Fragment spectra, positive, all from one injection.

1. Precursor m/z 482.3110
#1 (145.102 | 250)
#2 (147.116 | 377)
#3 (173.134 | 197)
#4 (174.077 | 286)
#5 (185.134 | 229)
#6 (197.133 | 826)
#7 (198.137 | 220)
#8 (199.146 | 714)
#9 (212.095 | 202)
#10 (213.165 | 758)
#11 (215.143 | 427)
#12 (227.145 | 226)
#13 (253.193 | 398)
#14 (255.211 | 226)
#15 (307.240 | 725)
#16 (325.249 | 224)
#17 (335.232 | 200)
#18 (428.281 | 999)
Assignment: Fragments with one fitting formula: 174.077 C8H8N5+, 147.116 C11H15+. RT = 4.2 min

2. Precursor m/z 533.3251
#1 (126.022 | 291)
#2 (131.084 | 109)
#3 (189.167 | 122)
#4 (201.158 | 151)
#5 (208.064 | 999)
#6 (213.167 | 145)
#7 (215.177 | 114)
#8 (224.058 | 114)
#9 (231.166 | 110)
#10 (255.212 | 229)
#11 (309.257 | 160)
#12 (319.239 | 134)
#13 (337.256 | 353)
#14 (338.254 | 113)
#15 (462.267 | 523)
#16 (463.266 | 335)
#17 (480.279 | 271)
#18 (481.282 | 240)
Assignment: Ion C26H49N2O7S+, likely [M+NH4]+ of C26H45NO7S; structure open. Likely class: Steroids and steroid derivatives. RT = 4.3 min.
Assigned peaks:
  480.279: C26H42NO5S+ (2 H2O + NH3 lost)
  462.267: C26H40NO4S+ (H9NO3 lost)
  338.254: C16H36NO6+
  337.256: C21H37OS+
  309.257: C23H33+
  213.167: C13H25S+
  208.064: C7H14NO4S+
  189.167: C11H25S+
  126.022: C2H8NO3S+
Ranked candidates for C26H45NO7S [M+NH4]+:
  CC(CCC(=O)NCCS(=O)(=O)O)C1C(O)CC2C3C(O)CC4CC(O)CCC4(C)C3CCC21C (0.26)
  CC(CCC(=O)NCCS(=O)(=O)O)C1CCC2C3(O)CCC4CC(O)CCC4(C)C3CC(O)C12C (0.09)
  CC(CCC(=O)NCCS(=O)(=O)O)C1CCC2C3C(O)CC4CC(O)CCC4(C)C3(O)CCC12C (0.03)
  something else (0.62)

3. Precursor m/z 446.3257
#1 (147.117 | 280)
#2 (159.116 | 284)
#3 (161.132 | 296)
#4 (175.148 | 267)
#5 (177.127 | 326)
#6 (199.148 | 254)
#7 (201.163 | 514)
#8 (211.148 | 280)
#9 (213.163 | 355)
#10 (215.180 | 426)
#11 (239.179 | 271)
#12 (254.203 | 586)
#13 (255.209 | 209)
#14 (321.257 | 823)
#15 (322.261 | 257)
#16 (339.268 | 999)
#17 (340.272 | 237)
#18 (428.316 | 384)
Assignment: Likely Alanine conjugated chenodeoxycholic acid, CC(NC(=O)CCC(C)C1CCC2C3C(O)CC4CC(O)CCC4(C)C3CCC12C)C(=O)O or a close isomer (C27H45NO5, [M+H-H2O]+). Likely class: Steroids and steroid derivatives. RT = 5.3 min.
Assigned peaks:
  428.316: C27H42NO3+ (H2O lost)
  339.268: C24H35O+
  321.257: C24H33+
  255.209: C19H27+
  254.203: C19H26+•
  239.179: C18H23+
  215.180: C16H23+
  213.163: C16H21+
  211.148: C16H19+
  201.163: C15H21+
  199.148: C15H19+
  177.127: C12H17O+
  175.148: C13H19+
  161.132: C12H17+
  159.116: C12H15+
  147.117: C11H15+

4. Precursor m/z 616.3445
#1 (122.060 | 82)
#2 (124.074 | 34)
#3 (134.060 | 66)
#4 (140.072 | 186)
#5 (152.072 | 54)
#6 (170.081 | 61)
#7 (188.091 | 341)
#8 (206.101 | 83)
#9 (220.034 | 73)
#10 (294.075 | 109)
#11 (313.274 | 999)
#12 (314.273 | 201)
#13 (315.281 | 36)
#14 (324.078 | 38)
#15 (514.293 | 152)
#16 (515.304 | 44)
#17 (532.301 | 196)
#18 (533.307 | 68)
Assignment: Ion C27H55NO12P+, likely [M+H]+ of C27H54NO12P; structure open. Likely class: Glycerophospholipids. RT = 5.7 min.
Assigned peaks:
  532.301: C26H47NO8P+ (CH8O4 lost)
  514.293: C26H45NO7P+
  313.274: C19H37O3+
  188.091: C8H14NO4+
  170.081: C8H12NO3+
  134.060: C8H8NO+
  122.060: C7H8NO+
Ranked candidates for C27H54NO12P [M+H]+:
  CCCCCCCCCCCCCCCC(=O)OCC(O)COP(=O)(O)OCCNCC1(O)OCC(O)C(O)C1O (0.41)
  CCCCCCCCCCCCCCCC(=O)OC(CO)COP(=O)(O)OCCNCC1(O)OCC(O)C(O)C1O (0.13)
  something else (0.46)

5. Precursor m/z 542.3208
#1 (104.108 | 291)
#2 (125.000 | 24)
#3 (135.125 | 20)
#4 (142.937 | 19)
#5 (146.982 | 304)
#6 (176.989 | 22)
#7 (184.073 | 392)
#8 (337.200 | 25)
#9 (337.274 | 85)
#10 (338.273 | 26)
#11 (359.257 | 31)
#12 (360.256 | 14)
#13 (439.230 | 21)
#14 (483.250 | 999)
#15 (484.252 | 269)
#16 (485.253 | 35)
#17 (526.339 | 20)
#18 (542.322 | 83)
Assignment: The ion is C26H50NNaO7P+. RT = 5.7 min

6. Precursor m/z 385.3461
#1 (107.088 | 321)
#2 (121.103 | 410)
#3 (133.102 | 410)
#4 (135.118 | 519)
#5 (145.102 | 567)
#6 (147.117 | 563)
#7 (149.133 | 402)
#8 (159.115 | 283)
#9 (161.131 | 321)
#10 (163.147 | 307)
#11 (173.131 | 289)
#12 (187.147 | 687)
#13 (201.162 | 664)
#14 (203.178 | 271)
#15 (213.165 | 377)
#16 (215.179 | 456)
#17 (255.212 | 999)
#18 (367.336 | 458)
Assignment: The ion is C27H45O+. RT = 5.8 min

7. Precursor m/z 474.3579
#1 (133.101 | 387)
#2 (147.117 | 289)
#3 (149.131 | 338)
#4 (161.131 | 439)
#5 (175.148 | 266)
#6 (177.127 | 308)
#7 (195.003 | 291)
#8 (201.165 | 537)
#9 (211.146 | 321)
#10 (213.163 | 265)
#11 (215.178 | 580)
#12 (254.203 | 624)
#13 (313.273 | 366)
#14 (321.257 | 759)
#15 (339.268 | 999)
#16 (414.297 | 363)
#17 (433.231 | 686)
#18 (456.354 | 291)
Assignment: Tentative composition C29H48NO4+. Another ion of the same compound would help confirm this. RT = 5.8 min

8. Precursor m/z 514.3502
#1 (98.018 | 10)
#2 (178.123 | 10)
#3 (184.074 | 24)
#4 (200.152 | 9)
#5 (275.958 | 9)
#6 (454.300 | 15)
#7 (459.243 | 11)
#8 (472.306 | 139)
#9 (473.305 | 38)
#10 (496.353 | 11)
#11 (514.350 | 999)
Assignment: Tentative composition C29H49NNaO5+. Another ion of the same compound would help confirm this. RT = 5.8 min

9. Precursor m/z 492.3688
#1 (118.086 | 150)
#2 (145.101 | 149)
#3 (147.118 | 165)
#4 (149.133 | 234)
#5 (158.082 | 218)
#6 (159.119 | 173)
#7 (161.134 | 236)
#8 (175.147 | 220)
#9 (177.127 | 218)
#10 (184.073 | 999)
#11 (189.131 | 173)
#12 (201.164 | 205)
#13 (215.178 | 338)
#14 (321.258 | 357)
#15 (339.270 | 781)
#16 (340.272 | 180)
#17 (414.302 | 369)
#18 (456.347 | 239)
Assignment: Mass differences fit 2 H2O to 456.347. Fragments with one fitting formula: 145.101 C11H13+, 118.086 C5H12NO2+. RT = 5.8 min

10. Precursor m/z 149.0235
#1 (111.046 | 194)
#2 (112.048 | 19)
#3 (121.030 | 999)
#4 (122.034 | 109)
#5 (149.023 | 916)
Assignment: Tentative composition C8H5O3+. This scan alone may not settle the call. RT = 6.3 min

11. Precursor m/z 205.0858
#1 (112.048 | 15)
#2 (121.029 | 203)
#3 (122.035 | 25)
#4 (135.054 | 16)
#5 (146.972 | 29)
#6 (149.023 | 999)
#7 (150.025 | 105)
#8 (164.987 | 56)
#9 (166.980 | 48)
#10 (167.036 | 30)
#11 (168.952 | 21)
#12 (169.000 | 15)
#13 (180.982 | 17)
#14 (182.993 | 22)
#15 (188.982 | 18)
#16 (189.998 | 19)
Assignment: Tentative composition C12H13O3+. This spectrum alone may not be enough to confirm it. RT = 6.3 min.
Assigned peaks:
  149.023: C8H5O3+ (C4H8 lost)
Ranked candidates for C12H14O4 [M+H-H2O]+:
  Monobutyl phthalate, CCCCOC(=O)c1ccccc1C(=O)O (0.30)
  something else (0.70)

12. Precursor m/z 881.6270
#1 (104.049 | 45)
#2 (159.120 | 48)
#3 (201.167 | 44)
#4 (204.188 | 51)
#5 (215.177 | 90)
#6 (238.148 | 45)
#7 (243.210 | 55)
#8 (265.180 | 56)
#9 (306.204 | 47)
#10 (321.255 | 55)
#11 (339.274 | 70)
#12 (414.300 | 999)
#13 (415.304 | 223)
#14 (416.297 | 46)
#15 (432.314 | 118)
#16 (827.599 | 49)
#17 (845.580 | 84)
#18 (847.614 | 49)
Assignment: [M+H]+ of C52H84N2O9; best candidate, uncertain: CC(CCC(=O)NCC(=O)OC1CCC2(C)C(C1)CC(O)C1C2CCC2(C)C(C(C)CCC(=O)NCC(=O)O)CCC12)C1CCC2C3C(O)CC4CC(O)CCC4(C)C3CCC12C. RT = 6.6 min.
Assigned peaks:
  827.599: C50H83O9+ (C2H2N2 lost)
  432.314: C29H40N2O+•
  414.300: C26H40NO3+
  265.180: C16H25O3+
  243.210: C18H27+
  104.049: C7H6N+
Ranked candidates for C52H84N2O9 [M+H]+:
  CC(CCC(=O)NCC(=O)OC1CCC2(C)C(C1)CC(O)C1C2CCC2(C)C(C(C)CCC(=O)NCC(=O)O)CCC12)C1CCC2C3C(O)CC4CC(O)CCC4(C)C3CCC12C (0.57)
  CC(CCC(=O)NCC(=O)O)C1CCC2C3C(O)CC4CC(OC(=O)CNC(=O)CCC(C)C5CCC6C7CCC8CC(O)CCC8(C)C7CC(O)C56C)CCC4(C)C3CCC12C (0.10)
  CC(CCC(=O)NCC(=O)OC1CCC2(C)C(CCC3C2CC(O)C2(C)C(C(C)CCC(=O)NCC(=O)O)CCC32)C1)C1CCC2C3CCC4CC(O)CCC4(C)C3CC(O)C12C (0.03)
  something else (0.30)

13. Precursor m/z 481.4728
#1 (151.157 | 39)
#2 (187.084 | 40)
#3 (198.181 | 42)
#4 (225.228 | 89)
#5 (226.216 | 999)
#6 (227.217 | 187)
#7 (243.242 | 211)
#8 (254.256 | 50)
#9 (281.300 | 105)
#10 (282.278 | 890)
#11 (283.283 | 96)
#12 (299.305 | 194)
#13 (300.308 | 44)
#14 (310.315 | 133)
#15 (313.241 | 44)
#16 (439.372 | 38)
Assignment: Ranked ion formulas (unconfirmed): C30H61N2O2+, score 0.65. Top candidate: [M+H]+ of C30H60N2O2. Under C30H61N2O2+: assigned ions: 299.305 C18H39N2O+, 282.278 C18H36NO+, 243.242 C14H31N2O+, 226.216 C14H28NO+. RT = 8.7 min

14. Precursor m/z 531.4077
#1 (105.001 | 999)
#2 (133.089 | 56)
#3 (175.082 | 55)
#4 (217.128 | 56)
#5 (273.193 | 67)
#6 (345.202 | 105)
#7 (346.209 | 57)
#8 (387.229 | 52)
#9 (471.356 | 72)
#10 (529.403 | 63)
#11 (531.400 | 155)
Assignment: Likely CCCCCCCCCCCCOC(=O)CCSCCC(=O)OCCCCCCC(O)CCCCC or a close isomer (C30H58O5S, [M+H]+). Likely class: Carboxylic acids and derivatives. RT = 8.8 min.
Assigned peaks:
  105.001: C3H5O2S+
Ranked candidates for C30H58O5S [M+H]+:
  Didodecyl 3,3'-sulphinylbispropionate, CCCCCCCCCCCCOC(=O)CC[S+]([O-])CCC(=O)OCCCCCCCCCCCC (0.22)
  CCCCCCCCCCCCOC(=O)CCSCCC(=O)OCCCCCCC(O)CCCCC (0.08)
  something else (0.70)

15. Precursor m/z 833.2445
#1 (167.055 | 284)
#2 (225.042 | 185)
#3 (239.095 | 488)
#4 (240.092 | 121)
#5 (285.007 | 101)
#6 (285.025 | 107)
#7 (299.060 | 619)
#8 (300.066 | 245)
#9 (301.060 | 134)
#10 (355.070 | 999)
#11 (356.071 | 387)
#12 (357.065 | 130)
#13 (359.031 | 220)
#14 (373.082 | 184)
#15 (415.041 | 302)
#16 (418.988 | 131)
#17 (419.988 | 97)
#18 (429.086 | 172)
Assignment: Reads as siloxane background ion. RT = 11.9 min

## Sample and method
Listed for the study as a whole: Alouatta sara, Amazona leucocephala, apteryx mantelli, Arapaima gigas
Acquired on: maXis
Extract: methanol (100%)
Order: columbiformes
Material: gall bladder
Method: positive ESI, C18, maXis qTOF
Dataset: BileAcid - AnimalExtracts 88 positive
Keywords: bile acid, animal extract
